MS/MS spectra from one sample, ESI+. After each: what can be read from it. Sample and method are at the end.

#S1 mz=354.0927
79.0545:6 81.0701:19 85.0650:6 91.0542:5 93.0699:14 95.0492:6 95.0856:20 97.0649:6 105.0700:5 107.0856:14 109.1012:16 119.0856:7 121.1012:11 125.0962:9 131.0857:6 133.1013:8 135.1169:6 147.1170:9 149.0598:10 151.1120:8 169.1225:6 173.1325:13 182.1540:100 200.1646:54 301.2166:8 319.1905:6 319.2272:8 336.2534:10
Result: Fragments with one fitting formula: 151.1120 C10H15O+, 147.1170 C11H15+, 135.1169 C10H15+, 131.0857 C10H11+, 125.0962 C8H13O+, 119.0856 C9H11+, 109.1012 C8H13+, 107.0856 C8H11+, 105.0700 C8H9+, 97.0649 C6H9O+, 95.0856 C7H11+, 95.0492 C6H7O+, 93.0699 C7H9+, 91.0542 C7H7+, 85.0650 C5H9O+, 81.0701 C6H9+, 79.0545 C6H7+. Retention 9.7 min.

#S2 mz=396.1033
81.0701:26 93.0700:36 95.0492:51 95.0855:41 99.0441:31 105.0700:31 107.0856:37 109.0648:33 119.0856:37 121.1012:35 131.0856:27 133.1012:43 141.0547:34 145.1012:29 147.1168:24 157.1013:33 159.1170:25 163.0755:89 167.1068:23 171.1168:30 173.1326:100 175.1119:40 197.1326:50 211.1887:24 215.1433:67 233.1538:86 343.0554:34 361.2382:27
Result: Fragments with one fitting formula: 173.1326 C13H17+, 171.1168 C13H15+, 167.1068 C10H15O2+, 159.1170 C12H15+, 157.1013 C12H13+, 147.1168 C11H15+, 145.1012 C11H13+, 141.0547 C7H9O3+, 131.0856 C10H11+, 119.0856 C9H11+, 109.0648 C7H9O+, 107.0856 C8H11+, 105.0700 C8H9+, 99.0441 C5H7O2+, 95.0855 C7H11+, 95.0492 C6H7O+, 93.0700 C7H9+, 81.0701 C6H9+. Candidate ion formulas, none certain: C19H23ClNO4S+ 0.21. Retention 9.7 min.

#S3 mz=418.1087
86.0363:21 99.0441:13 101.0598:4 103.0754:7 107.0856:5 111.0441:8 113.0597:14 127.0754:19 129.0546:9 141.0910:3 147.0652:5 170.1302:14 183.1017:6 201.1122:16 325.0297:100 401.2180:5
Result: Fragments with one fitting formula: 129.0546 C6H9O3+, 127.0754 C7H11O2+, 113.0597 C6H9O2+, 111.0441 C6H7O2+, 107.0856 C8H11+, 103.0754 C5H11O2+, 99.0441 C5H7O2+. Candidate ion formulas, none certain: C15H20N3O11+ 0.13. Retention 9.7 min.

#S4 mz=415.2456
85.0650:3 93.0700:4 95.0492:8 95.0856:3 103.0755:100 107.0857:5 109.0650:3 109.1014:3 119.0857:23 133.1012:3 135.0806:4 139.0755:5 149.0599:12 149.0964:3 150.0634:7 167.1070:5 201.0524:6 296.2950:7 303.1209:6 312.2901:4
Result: [M+H]+ of C18H39O8P; probably bis(2-butoxyethyl) 2-(3-hydroxybutoxy)ethyl phosphate, CCCCOCCOP(=O)(OCCOCCCC)OCCOCCC(C)O or a near isomer. Class: Organic phosphoric acids and derivatives. A better scan would help confirm this. Estimated probability 0.73. Retention 9.7 min.
Peaks: 303.1209: C10H24O8P+ (loss of C8H16); 201.0524: C5H14O6P+; 167.1070: C10H15O2+; 149.0599: C9H9O2+; 139.0755: C8H11O2+; 135.0806: C9H11O+; 119.0857: C9H11+; 107.0857: C8H11+; 103.0755: C5H11O2+; 95.0492: C6H7O+

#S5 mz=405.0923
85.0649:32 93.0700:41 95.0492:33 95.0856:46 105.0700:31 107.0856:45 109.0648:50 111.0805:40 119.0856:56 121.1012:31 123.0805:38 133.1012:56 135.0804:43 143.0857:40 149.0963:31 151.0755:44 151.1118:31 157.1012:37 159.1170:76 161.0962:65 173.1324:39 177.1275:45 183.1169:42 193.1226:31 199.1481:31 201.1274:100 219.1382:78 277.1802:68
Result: Fragments with one fitting formula: 173.1324 C13H17+, 159.1170 C12H15+, 157.1012 C12H13+, 151.1118 C10H15O+, 151.0755 C9H11O2+, 149.0963 C10H13O+, 143.0857 C11H11+, 135.0804 C9H11O+, 119.0856 C9H11+, 111.0805 C7H11O+, 109.0648 C7H9O+, 107.0856 C8H11+, 105.0700 C8H9+, 95.0856 C7H11+, 95.0492 C6H7O+, 93.0700 C7H9+, 85.0649 C5H9O+. Retention 9.7 min.

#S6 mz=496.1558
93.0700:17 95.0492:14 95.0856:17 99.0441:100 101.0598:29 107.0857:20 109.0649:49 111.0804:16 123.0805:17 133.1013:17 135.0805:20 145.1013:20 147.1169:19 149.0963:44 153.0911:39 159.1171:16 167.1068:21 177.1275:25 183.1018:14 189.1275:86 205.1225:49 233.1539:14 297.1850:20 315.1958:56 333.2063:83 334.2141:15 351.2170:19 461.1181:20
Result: Precursor loses H2O + NH3 to 461.1181. Fragments with one fitting formula: 167.1068 C10H15O2+, 159.1171 C12H15+, 153.0911 C9H13O2+, 149.0963 C10H13O+, 147.1169 C11H15+, 145.1013 C11H13+, 135.0805 C9H11O+, 111.0804 C7H11O+, 109.0649 C7H9O+, 107.0857 C8H11+, 101.0598 C5H9O2+, 99.0441 C5H7O2+, 95.0856 C7H11+, 95.0492 C6H7O+, 93.0700 C7H9+. Retention 9.7 min.

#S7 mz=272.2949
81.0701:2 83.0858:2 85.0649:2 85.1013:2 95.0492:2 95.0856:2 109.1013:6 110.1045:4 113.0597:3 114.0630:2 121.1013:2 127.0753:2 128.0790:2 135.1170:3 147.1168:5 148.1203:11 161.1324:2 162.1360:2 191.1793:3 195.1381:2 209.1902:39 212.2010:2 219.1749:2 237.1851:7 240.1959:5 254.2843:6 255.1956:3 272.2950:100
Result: Tentative composition C17H38NO+. Retention 9.8 min.

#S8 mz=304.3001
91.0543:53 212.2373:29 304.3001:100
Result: [M]+ of C21H38N: Benzododecinium, CCCCCCCCCCCC[N+](C)(C)Cc1ccccc1, or an isomer much like it. Estimated probability 0.97. Retention 9.8 min.
Peaks: 304.3001: precursor; 212.2373: C14H30N+ (loss of C7H8); 91.0543: C7H7+
Structure candidates for C21H38N [M]+, most likely first: 97% Benzododecinium, CCCCCCCCCCCC[N+](C)(C)Cc1ccccc1; 3% none of these

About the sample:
Source given for the study: environmental samples
Instrument: Q Exactive
Study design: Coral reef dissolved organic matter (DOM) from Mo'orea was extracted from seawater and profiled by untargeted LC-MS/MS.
Setting: coral reef, Mo'orea
Method: Q Exactive LC-MS/MS, PPL extract
Material: seawater DOM (PPL extract)
Study: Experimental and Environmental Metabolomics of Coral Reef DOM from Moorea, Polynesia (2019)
